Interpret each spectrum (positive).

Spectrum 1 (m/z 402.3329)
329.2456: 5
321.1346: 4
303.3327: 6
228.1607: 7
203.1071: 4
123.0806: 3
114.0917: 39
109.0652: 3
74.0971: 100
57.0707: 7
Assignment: By mass alone: 114.0917 C6H12NO+, 74.0971 C4H12N+. Elutes at 5.0 min.

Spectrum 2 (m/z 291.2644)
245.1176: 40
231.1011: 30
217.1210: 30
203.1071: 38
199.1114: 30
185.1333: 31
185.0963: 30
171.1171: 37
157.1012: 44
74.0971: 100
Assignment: By mass alone: 74.0971 C4H12N+. Elutes at 5.0 min.

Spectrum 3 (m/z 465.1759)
465.1764: 51 <precursor>
406.2156: 41
286.1201: 78 <C17H18O4+•>
261.1953: 73
217.7789: 51
202.1590: 37
159.1172: 29 <C12H15+>
147.0811: 29 <C10H11O+>
107.0861: 38 <C8H11+>
74.0971: 100
Assignment: Ion formula probably C23H29O10+. This scan alone may not settle the call. Estimated probability 0.76. Elutes at 5.1 min.

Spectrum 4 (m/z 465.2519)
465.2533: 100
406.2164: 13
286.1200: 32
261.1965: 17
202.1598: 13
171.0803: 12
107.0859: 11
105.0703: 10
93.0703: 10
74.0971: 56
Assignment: By mass alone: 107.0859 C8H11+, 105.0703 C8H9+, 93.0703 C7H9+, 74.0971 C4H12N+. Elutes at 5.1 min.

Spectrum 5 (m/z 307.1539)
307.1550: 81 <precursor>
289.1441: 78 <C17H21O4+ loss of H2O>
261.1489: 81 <C16H21O3+ loss of CH2O2>
243.1384: 97 <C16H19O2+ loss of CH2O2 + H2O>
215.1077: 84 <C14H15O2+ loss of C3H8O3>
201.1278: 81 <C14H17O+ loss of C3H6O4>
201.0917: 72 <C13H13O2+ loss of C4H10O3>
187.1123: 88 <C13H15O+ loss of C4H8O4>
173.0960: 100 <C12H13O+ loss of C5H10O4>
157.1019: 77 <C12H13+ loss of C5H10O5>
Assignment: Ion C17H23O5+, likely [M+H]+ of C17H22O5; structure open. Estimated probability 0.75. Elutes at 5.1 min.

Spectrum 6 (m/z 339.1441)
275.1281: 20 <C16H19O4+ loss of CH2O2 + H2O>
233.1170: 22 <C14H17O3+ loss of C3H6O4>
229.1220: 18 <C15H17O2+ loss of C2H6O5>
215.1070: 23 <C14H15O2+ loss of C3H8O5>
210.0042: 100
187.1117: 19 <C13H15O+ loss of C4H8O6>
161.0968: 21 <C11H13O+ loss of C6H10O6>
159.1172: 22 <C12H15+ loss of C5H8O7>
130.0500: 49
84.0448: 23
Assignment: Ion C17H23O7+, likely [M+H]+ of C17H22O7; structure open. Estimated probability 0.94. Elutes at 5.1 min.

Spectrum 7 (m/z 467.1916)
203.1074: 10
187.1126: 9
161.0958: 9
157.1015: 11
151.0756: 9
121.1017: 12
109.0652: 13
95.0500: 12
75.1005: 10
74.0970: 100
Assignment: Ion formula probably C23H31O10+. This scan alone may not settle the call. Some main peaks are unassigned, so the spectrum may be mixed. Elutes at 5.2 min.

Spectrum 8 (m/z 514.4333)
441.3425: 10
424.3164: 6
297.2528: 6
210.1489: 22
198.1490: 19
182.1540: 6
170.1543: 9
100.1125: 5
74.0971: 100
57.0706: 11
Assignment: By mass alone: 170.1543 C10H20NO+, 100.1125 C6H14N+, 74.0971 C4H12N+. Elutes at 5.2 min.

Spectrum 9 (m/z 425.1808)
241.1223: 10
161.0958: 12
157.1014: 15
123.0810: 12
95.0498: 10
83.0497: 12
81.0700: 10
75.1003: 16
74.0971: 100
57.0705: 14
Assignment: Ion formula probably C21H29O9+. This scan alone may not settle the call. Some main peaks are unassigned, so the spectrum may be mixed. Elutes at 5.3 min.

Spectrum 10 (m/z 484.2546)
337.2122: 9
239.2112: 6
228.1592: 5 <C12H22NO3+>
218.1051: 5
210.1492: 27 <C12H20NO2+>
182.1541: 9 <C11H20NO+>
100.1123: 6
98.0969: 15
74.0971: 100
57.0705: 8 <C4H9+>
Assignment: Ion formula probably C24H38NO9+. This spectrum alone may not be enough to confirm it. Estimated probability 0.72. Elutes at 5.3 min.

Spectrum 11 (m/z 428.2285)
392.2798: 25
348.2901: 4
288.1356: 4
252.1595: 13 <C14H22NO3+ loss of C7H12O5>
236.2005: 3
234.1485: 4
218.9650: 6
98.0971: 4
74.0971: 100 <C4H12N+>
57.0706: 8 <C4H9+>
Assignment: Ion formula probably C21H34NO8+. Estimated probability 0.51. Elutes at 5.3 min.

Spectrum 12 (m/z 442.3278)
358.2697: 3
341.2437: 6 <C18H33N2O4+ loss of C5H11NO>
245.1857: 4 <C12H25N2O3+ loss of C11H19NO2>
228.1597: 12 <C12H22NO3+>
227.1749: 4
218.2002: 3
218.1750: 3
114.0918: 38 <C6H12NO+>
74.0971: 100 <C4H12N+>
57.0706: 10 <C4H9+>
Assignment: Ion formula probably C23H44N3O5+. Estimated probability 0.63. Elutes at 5.3 min.

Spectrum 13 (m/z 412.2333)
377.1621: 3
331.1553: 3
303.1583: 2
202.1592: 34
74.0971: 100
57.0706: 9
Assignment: Tentative formulas, best first: C21H34NO7+ (score 0.78, explains 65%). If C21H34NO7+: peaks explained: 202.1592 C14H20N+, 57.0706 C4H9+. Elutes at 5.4 min.

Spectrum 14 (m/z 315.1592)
297.1488: 73 <C19H21O3+ loss of H2O>
269.1530: 100
269.1179: 60 <C17H17O3+ loss of C2H6O>
241.1227: 50 <C16H17O2+ loss of C3H6O2>
227.1429: 53 <C16H19O+ loss of C3H4O3>
227.1065: 51 <C15H15O2+ loss of C4H8O2>
209.1318: 61
171.1166: 47 <C13H15+ loss of C6H8O4>
157.1013: 49 <C12H13+ loss of C7H10O4>
83.0497: 68 <C5H7O+>
Assignment: Composition C19H23O4+; not identified further. Estimated probability 0.99. Elutes at 5.4 min.
Ranked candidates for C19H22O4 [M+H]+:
- CC1CC(=O)CC2CCC34C(=O)OC(CC3C)C3C(=O)C1=C2C34 (4%)
- C=CC1C2(C)C=CC(=O)C1(C)C1(C)OC3C(=CC)C(=O)OC3C21 (4%)
- CC1=C2CCC(C)C3(COC(c4ccoc4)C3=O)C2CC(=O)C1 (3%)
- other (89%)

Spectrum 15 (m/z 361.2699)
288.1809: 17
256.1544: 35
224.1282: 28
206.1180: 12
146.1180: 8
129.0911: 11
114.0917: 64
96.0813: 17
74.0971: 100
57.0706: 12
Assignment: Tentative formulas, best first: C18H37N2O5+ (score 0.30, explains 55%). By mass alone: 146.1180 C7H16NO2+, 129.0911 C7H13O2+, 114.0917 C6H12NO+, 96.0813 C6H10N+, 74.0971 C4H12N+. Elutes at 5.4 min.

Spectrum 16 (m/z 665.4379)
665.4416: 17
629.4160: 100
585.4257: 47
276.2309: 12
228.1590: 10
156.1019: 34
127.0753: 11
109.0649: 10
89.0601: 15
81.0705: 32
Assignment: By mass alone: 156.1019 C8H14NO2+, 127.0753 C7H11O2+, 109.0649 C7H9O+, 89.0601 C4H9O2+, 81.0705 C6H9+. Elutes at 5.5 min.

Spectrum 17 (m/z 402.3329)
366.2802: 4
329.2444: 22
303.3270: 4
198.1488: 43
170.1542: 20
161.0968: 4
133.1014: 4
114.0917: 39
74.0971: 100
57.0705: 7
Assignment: By mass alone: 170.1542 C10H20NO+, 114.0917 C6H12NO+, 74.0971 C4H12N+, 57.0705 C4H9+. Elutes at 5.5 min.

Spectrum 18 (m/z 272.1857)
240.1600: 8 <C13H22NO3+ loss of CH4O>
217.9776: 6
217.9504: 6
212.1651: 9 <C12H22NO2+ loss of C2H4O2>
208.1342: 7 <C12H18NO2+ loss of C2H8O2>
130.1227: 9 <C7H16NO+ loss of C7H10O3>
115.0755: 5 <C6H11O2+ loss of C8H15NO2>
111.0444: 10 <C6H7O2+ loss of C8H19NO2>
98.0969: 100 <C6H12N+ loss of C8H14O4>
81.0705: 11 <C6H9+ loss of C8H17NO4>
Assignment: Ion C14H26NO4+, likely [M+H]+ of C14H25NO4; structure open. Likely class: Fatty Acyls. Estimated probability 0.85. Elutes at 5.6 min.

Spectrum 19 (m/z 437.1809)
217.8863: 31
177.0909: 12 <C11H13O2+>
175.1113: 14 <C12H15O+>
175.0759: 13 <C11H11O2+>
161.0964: 12 <C11H13O+>
133.1012: 13 <C10H13+>
107.0854: 15 <C8H11+>
75.1001: 15
74.0970: 100
57.0705: 12 <C4H9+>
Assignment: Ion formula probably C22H29O9+. Estimated probability 0.60. Elutes at 5.6 min.

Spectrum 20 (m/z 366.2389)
320.1523: 3
302.1442: 4
285.1493: 4
274.1496: 3
191.0702: 13 <C11H11O3+ loss of C8H21N3O>
112.1119: 3
109.0653: 3
105.0340: 8 <C7H5O+>
74.0971: 100 <C4H12N+>
57.0706: 11 <C4H9+>
Assignment: Ion formula probably C19H32N3O4+. Another ion of the same compound would help confirm this. Estimated probability 0.69. Elutes at 5.6 min.

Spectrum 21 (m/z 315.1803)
297.1482: 8
269.1526: 10
165.0913: 15 <C10H13O2+ loss of C6H14O4>
157.1015: 6 <C12H13+ loss of C4H14O6>
147.0806: 8 <C10H11O+ loss of C6H16O5>
133.0859: 10 <C6H13O3+ loss of C10H14O3>
121.0651: 100 <C8H9O+ loss of C8H18O5>
93.0704: 28 <C7H9+>
91.0547: 9 <C7H7+>
89.0603: 45 <C4H9O2+>
Assignment: Likely 2-[2-[2-[2-(2-phenoxyethoxy)ethoxy]ethoxy]ethoxy]ethanol, OCCOCCOCCOCCOCCOc1ccccc1 (C16H26O6, [M+H]+). Likely class: Phenol ethers. Estimated probability 0.71. Elutes at 5.6 min.
Ranked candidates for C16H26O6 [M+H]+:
- 2-[2-[2-[2-(2-phenoxyethoxy)ethoxy]ethoxy]ethoxy]ethanol, OCCOCCOCCOCCOCCOc1ccccc1 (71%)
- other (29%)

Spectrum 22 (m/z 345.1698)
345.1698: 100 <precursor>
327.1590: 68
299.1640: 70
281.1540: 52 <C19H21O2+ loss of CH2O2 + H2O>
253.1236: 45 <C17H17O2+ loss of C3H8O3>
239.1419: 47
225.1274: 49 <C16H17O+ loss of C4H8O4>
197.1323: 41 <C15H17+ loss of C5H8O5>
183.1170: 40 <C14H15+ loss of C6H10O5>
157.1012: 47 <C12H13+ loss of C8H12O5>
Assignment: Composition C20H25O5+; not identified further. Estimated probability 0.99. Elutes at 5.7 min.

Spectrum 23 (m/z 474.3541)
401.2633: 19
369.2377: 25
259.2014: 13
242.1750: 53 <C13H24NO3+>
228.1599: 12 <C12H22NO3+>
210.1488: 64 <C12H20NO2+>
182.1540: 15 <C11H20NO+>
114.0916: 38 <C6H12NO+>
100.1125: 23 <C6H14N+>
74.0970: 100 <C4H12N+>
Assignment: Ion formula probably C24H48N3O6+. This scan alone may not settle the call. Estimated probability 0.69. Elutes at 5.7 min.

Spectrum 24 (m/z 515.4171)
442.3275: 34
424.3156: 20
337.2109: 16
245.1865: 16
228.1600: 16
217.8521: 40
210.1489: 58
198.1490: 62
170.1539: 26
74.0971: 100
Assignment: Tentative formulas, best first: C27H55N4O5+ (score 0.12, explains 60%). By mass alone: 74.0971 C4H12N+. Elutes at 5.8 min.

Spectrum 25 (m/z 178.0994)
178.0994: 100 <precursor>
125.0963: 36
107.0859: 13
100.1125: 15 <C6H14N+ loss of C2H3ClO>
100.0761: 12 <C5H10NO+ loss of C3H7Cl>
97.1016: 86 <C7H13+ loss of CH4ClNO>
86.0606: 17 <C4H8NO+ loss of C4H9Cl>
83.0861: 86 <C6H11+ loss of C2H6ClNO>
57.0706: 29 <C4H9+ loss of C4H8ClNO>
55.0550: 56 <C4H7+ loss of C4H10ClNO>
Assignment: Ion C8H17ClNO+, likely [M+H]+ of C8H16ClNO; structure open. Estimated probability 0.89. Elutes at 5.8 min.
Ranked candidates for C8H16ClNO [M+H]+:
- 8-chlorooctanamide, NC(=O)CCCCCCCCl (34%)
- 3-chlorooctanamide, CCCCCC(Cl)CC(N)=O (6%)
- other (60%)

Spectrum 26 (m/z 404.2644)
386.1650: 6
165.0911: 13 <C10H13O2+>
135.0801: 6 <C9H11O+>
133.0863: 6 <C6H13O3+>
123.0808: 5 <C8H11O+>
121.0649: 19 <C8H9O+>
93.0703: 6 <C7H9+>
89.0600: 13 <C4H9O2+>
74.0971: 100
57.0705: 11 <C4H9+>
Assignment: Ion formula probably C20H38NO7+. Estimated probability 0.85. Elutes at 5.8 min.

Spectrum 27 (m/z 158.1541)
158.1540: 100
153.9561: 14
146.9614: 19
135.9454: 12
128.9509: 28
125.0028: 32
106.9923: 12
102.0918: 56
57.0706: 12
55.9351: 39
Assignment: Ion C9H20NO+, likely [M+H]+ of C9H19NO; structure open. Elutes at 5.8 min.

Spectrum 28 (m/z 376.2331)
209.1171: 5
177.1114: 5
165.0912: 30 <C10H13O2+>
147.0807: 5 <C10H11O+>
133.0859: 24 <C6H13O3+>
121.0650: 100 <C8H9O+>
93.0704: 19 <C7H9+>
91.0547: 4 <C7H7+>
89.0602: 56 <C4H9O2+>
74.0970: 15
Assignment: Likely OCCOCCOCCOCCOCCOCCOc1ccccc1 (C18H30O7, [M+NH4]+). Likely class: Phenol ethers. Estimated probability 0.77. Elutes at 5.8 min.
Ranked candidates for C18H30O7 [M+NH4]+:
- OCCOCCOCCOCCOCCOCCOc1ccccc1 (77%)
- other (23%)

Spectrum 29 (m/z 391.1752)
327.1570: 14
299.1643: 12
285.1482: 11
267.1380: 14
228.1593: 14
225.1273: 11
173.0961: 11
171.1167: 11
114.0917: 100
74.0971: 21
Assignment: Ion C21H27O7+, likely [M+H]+ of C21H26O7; structure open. Some main peaks are unassigned, so the spectrum may be mixed. Elutes at 5.9 min.

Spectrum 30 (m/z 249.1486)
249.1483: 100 <precursor>
231.1385: 17 <C15H19O2+ loss of H2O>
207.1379: 53 <C13H19O2+ loss of C2H2O>
203.1429: 21 <C14H19O+ loss of CH2O2>
203.1069: 18 <C13H15O2+ loss of C2H6O>
189.1275: 18 <C13H17O+ loss of C2H4O2>
175.1122: 21 <C12H15O+ loss of C3H6O2>
161.0960: 21 <C11H13O+ loss of C4H8O2>
123.0443: 60 <C7H7O2+ loss of C8H14O>
119.0861: 18 <C9H11+ loss of C6H10O3>
Assignment: Ion C15H21O3+, likely [M+H]+ of C15H20O3; structure open. Estimated probability 0.85. Elutes at 5.9 min.

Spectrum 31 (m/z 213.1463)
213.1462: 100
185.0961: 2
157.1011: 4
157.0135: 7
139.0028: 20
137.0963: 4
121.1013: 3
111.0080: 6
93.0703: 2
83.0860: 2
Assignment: Composition C10H22NaO3+; not identified further. Another ion of the same compound would help confirm this. Elutes at 6.0 min.

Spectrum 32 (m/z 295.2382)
295.2383: 32 <precursor>
218.1156: 8
203.1062: 5
189.1273: 5
168.1749: 100 <C11H22N+ loss of C6H9NO2>
149.0966: 5 <C10H13O+ loss of C7H18N2O>
119.0857: 6 <C9H11+ loss of C8H20N2O2>
100.1126: 36 <C6H14N+ loss of C11H17NO2>
83.0859: 6 <C6H11+>
55.0549: 6 <C4H7+>
Assignment: Ion C17H31N2O2+, likely [M+H]+ of C17H30N2O2; structure open. Estimated probability 0.70. Elutes at 6.1 min.

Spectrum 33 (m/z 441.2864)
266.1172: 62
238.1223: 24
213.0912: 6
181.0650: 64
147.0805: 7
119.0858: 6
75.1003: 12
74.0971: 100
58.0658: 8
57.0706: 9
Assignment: Tentative formulas, best first: C25H37N4O3+ (score 0.38, explains 78%). By mass alone: 147.0805 C10H11O+, 119.0858 C9H11+, 74.0971 C4H12N+, 58.0658 C3H8N+. Elutes at 6.1 min.

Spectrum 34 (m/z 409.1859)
201.0914: 13 <C13H13O2+>
199.1121: 13 <C14H15O+>
187.1113: 13 <C13H15O+>
161.0967: 16 <C11H13O+>
157.1010: 13 <C12H13+>
121.1016: 15 <C9H13+>
107.0858: 13 <C8H11+>
95.0858: 13 <C7H11+>
74.0971: 100
57.0708: 14 <C4H9+>
Assignment: Ion C21H29O8+, likely [M+H]+ of C21H28O8; structure open. This scan alone may not settle the call. Estimated probability 0.72. Elutes at 6.1 min.

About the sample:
Source given for the study: environmental samples
Mass spectrometer: Q Exactive HF
Study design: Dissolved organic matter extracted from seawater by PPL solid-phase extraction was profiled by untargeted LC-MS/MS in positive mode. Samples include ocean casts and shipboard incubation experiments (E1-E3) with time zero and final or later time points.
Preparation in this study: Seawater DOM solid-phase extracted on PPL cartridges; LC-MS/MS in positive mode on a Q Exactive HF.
Material: seawater dissolved organic matter
Extract: PPL solid-phase extraction
Setting: incubation experiment E3
Method: LC-MS/MS positive mode, Q Exactive HF
Project: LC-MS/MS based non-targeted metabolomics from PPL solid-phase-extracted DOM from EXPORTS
Tags: DOM, LC-MS/MS
